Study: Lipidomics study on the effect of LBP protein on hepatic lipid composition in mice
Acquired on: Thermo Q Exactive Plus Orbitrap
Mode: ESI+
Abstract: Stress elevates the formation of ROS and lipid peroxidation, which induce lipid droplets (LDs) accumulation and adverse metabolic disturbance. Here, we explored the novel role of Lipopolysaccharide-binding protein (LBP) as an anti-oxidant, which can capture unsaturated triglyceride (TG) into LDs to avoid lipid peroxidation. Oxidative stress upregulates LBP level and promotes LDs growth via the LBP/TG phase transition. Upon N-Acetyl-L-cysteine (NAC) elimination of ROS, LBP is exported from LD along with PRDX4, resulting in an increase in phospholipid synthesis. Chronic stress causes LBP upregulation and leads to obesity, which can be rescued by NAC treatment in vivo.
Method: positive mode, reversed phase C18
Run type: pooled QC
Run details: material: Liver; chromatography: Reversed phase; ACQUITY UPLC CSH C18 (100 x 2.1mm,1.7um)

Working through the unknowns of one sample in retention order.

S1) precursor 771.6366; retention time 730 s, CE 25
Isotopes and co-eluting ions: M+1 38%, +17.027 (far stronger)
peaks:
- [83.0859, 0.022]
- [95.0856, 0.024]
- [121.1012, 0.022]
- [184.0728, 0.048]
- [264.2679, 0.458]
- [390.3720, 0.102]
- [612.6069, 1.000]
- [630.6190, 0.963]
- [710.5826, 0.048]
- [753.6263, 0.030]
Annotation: Composition C44H88N2O6P+; not identified further.

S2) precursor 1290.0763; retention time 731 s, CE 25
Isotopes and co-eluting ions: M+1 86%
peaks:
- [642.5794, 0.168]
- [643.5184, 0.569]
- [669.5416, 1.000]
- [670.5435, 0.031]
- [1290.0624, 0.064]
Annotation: Tentative composition C82H145O10+. This ion alone may not settle the call. Much of the strong signal is not assigned to this ion.

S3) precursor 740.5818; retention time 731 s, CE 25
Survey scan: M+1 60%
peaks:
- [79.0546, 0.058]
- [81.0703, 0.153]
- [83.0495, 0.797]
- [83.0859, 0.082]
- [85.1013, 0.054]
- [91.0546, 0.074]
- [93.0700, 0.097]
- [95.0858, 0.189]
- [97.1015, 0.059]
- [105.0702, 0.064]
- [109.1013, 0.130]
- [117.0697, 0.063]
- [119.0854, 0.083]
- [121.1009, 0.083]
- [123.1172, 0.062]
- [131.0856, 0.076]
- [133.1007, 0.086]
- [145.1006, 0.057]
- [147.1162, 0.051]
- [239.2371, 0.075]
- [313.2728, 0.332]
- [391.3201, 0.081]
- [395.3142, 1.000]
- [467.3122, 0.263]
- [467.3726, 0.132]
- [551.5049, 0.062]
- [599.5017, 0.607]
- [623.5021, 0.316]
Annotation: By mass alone: 131.0856 C10H11+, 123.1172 C9H15+, 121.1009 C9H13+, 119.0854 C9H11+, 117.0697 C9H9+, 109.1013 C8H13+, 105.0702 C8H9+, 97.1015 C7H13+, 95.0858 C7H11+, 93.0700 C7H9+, 91.0546 C7H7+, 85.1013 C6H13+, 83.0859 C6H11+, 83.0495 C5H7O+, 81.0703 C6H9+, 79.0546 C6H7+.

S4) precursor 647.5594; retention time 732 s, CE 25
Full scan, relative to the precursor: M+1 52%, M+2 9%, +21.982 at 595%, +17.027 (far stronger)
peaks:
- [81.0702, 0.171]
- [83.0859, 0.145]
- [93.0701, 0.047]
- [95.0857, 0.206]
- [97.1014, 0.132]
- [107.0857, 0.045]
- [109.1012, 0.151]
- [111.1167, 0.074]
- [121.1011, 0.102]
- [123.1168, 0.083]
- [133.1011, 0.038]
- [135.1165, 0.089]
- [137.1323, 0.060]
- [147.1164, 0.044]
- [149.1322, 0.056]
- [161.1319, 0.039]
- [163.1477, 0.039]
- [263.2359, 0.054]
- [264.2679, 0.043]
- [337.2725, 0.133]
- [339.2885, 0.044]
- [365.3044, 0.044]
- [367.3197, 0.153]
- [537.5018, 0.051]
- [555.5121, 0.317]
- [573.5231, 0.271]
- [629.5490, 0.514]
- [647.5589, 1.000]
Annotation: C41H75O5+; most likely C41H74O5 as [M+H]+. No structure assigned. Confidence 0.80.
Assigned peaks: 647.5589 = C41H75O5+ precursor | 629.5490 = C41H73O4+ loss of H2O | 573.5231 = C38H69O3+ loss of C3H6O2 | 537.5018 = C38H65O+ | 365.3044 = C23H41O3+ | 163.1477 = C12H19+ | 161.1319 = C12H17+ | 149.1322 = C11H17+ | 147.1164 = C11H15+ | 137.1323 = C10H17+ | 135.1165 = C10H15+ | 133.1011 = C10H13+ | 123.1168 = C9H15+ | 121.1011 = C9H13+ | 111.1167 = C8H15+ | 109.1012 = C8H13+ | 107.0857 = C8H11+ | 97.1014 = C7H13+ | 95.0857 = C7H11+ | 93.0701 = C7H9+ | 83.0859 = C6H11+ | 81.0702 = C6H9+

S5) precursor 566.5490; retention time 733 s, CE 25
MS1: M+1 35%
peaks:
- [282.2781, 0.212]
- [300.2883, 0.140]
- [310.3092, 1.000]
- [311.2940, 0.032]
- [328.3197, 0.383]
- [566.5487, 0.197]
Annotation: Tentative composition C36H72NO3+. This spectrum alone may not be enough to confirm it.

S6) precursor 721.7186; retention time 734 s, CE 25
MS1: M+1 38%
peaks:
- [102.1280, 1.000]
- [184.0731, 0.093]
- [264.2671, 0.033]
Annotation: By mass alone: 102.1280 C6H16N+. Candidate ion formulas, none certain: C46H93N2O3+ (63% of fragment height).

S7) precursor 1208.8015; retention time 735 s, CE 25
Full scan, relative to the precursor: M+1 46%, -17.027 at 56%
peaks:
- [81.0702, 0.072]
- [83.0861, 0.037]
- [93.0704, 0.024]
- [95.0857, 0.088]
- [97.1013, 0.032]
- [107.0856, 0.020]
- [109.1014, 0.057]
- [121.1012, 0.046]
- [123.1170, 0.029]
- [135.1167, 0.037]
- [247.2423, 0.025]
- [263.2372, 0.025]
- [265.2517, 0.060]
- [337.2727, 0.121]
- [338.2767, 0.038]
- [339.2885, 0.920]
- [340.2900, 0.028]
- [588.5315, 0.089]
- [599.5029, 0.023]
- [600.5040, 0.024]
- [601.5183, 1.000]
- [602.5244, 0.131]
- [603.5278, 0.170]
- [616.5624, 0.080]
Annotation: Tentative composition C63H120NO16P2+. Much of the strong signal is not assigned to this ion.

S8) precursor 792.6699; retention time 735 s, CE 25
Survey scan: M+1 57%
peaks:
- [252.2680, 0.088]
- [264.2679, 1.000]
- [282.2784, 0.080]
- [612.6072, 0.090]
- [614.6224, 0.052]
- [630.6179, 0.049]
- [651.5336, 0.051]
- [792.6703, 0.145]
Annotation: Composition C48H90NO7+; not identified further.
